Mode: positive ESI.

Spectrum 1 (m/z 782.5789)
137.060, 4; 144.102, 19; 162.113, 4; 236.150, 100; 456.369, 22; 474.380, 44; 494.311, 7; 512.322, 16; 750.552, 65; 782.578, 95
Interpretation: Neutral losses: CH4O to 750.552. By mass alone: 144.102 C7H14NO2+. Retention time: 9.0 min.

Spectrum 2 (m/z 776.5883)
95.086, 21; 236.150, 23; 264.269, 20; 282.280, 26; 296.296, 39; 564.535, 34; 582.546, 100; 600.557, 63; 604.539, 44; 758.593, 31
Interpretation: Neutral losses: C6H8O6 to 600.557. By mass alone: 95.086 C7H11+. Retention time: 9.1 min.

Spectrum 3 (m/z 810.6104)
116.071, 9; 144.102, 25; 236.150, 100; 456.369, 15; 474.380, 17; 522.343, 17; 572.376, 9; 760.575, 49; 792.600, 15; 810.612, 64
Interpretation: Neutral losses: H2O to 792.600. By mass alone: 144.102 C7H14NO2+, 116.071 C5H10NO2+. Retention time: 9.2 min.

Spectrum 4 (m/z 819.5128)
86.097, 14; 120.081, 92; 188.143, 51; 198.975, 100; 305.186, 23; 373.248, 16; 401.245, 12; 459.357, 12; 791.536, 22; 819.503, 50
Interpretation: By mass alone: 120.081 C8H10N+, 86.097 C5H12N+. Possible markers: 120.081 (phenylalanine immonium). Retention time: 9.2 min.

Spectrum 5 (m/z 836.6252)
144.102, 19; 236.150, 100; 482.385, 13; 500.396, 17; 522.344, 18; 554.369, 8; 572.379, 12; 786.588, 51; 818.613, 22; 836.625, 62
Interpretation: Neutral losses: H2O to 818.613. By mass alone: 144.102 C7H14NO2+. Retention time: 9.3 min.

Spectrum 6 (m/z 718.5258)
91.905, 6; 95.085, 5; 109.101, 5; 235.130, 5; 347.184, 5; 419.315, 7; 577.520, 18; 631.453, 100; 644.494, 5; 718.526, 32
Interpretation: By mass alone: 109.101 C8H13+, 95.085 C7H11+. Retention time: 9.5 min.

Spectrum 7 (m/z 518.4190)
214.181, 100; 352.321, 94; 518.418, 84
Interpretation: Ranked ion formulas (unconfirmed): C32H56NO4+ (score 0.37, explains 84%). Retention time: 9.6 min.

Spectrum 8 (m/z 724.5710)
144.102, 8 <C7H14NO2+>; 236.149, 39 <C10H22NO5+>; 390.298, 100; 426.273, 9; 456.371, 4; 468.333, 3; 474.377, 6; 486.339, 8; 724.574, 60 <C42H78NO8+ (precursor)>
Interpretation: Tentative composition C42H78NO8+. Class: Sphingolipids. This scan alone may not settle the call. (p = 0.86). Retention time: 9.8 min.

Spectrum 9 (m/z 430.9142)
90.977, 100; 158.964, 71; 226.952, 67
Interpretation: Likely salt cluster ion: C6H6O12Na7+. (p = 0.84). Retention time: 9.8 min.

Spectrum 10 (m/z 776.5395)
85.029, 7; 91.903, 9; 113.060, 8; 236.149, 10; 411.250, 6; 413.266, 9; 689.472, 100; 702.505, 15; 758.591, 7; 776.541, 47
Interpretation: By mass alone: 113.060 C6H9O2+, 85.029 C4H5O2+. Retention time: 9.9 min.

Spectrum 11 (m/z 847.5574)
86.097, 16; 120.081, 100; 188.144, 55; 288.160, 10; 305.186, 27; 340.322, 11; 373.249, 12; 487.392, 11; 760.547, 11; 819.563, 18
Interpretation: Neutral losses: CO to 819.563. By mass alone: 120.081 C8H10N+, 86.097 C5H12N+. Possible markers: 120.081 (phenylalanine immonium), 86.097 (leucine or isoleucine immonium). Retention time: 9.9 min.

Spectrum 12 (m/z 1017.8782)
270.243, 59 <C16H32NO2+>; 298.275, 53 <C18H36NO2+>; 326.305, 3; 520.434, 100
Interpretation: Likely formula C30H59NO4 ([2M+Na]+, ion C60H118N2NaO8+). Class: Fatty Acyls. This ion alone may not settle the call. (p = 0.91). Retention time: 10.3 min.

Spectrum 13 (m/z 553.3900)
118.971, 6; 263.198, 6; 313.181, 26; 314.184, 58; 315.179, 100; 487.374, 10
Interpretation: Tentative composition C30H58NaO5S+. This ion alone may not settle the call. Some main peaks are unassigned, so the spectrum may be mixed. Retention time: 10.5 min.

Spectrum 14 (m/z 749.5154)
85.028, 3 <C4H5O2+>; 345.730, 3; 392.749, 3; 493.277, 4 <C22H41N2O10+>; 495.294, 15 <C22H43N2O10+>; 497.309, 11 <C22H45N2O10+>; 540.276, 3; 657.704, 3; 749.518, 100 <C38H73N2O12+ (precursor)>
Interpretation: Tentative composition C38H73N2O12+. This scan alone may not settle the call. (p = 0.74). Retention time: 10.6 min.

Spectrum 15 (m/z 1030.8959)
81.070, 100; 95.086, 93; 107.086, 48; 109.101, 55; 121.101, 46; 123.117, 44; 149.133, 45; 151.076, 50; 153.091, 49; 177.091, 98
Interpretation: By mass alone: 149.133 C11H17+, 123.117 C9H15+, 121.101 C9H13+, 109.101 C8H13+, 107.086 C8H11+, 95.086 C7H11+, 81.070 C6H9+. Retention time: 10.7 min.

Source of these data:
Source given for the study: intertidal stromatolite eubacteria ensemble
Acquired on: Q Exactive
Preparation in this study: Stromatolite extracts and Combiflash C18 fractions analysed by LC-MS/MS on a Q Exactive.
This injection: setting: intertidal pool
Study: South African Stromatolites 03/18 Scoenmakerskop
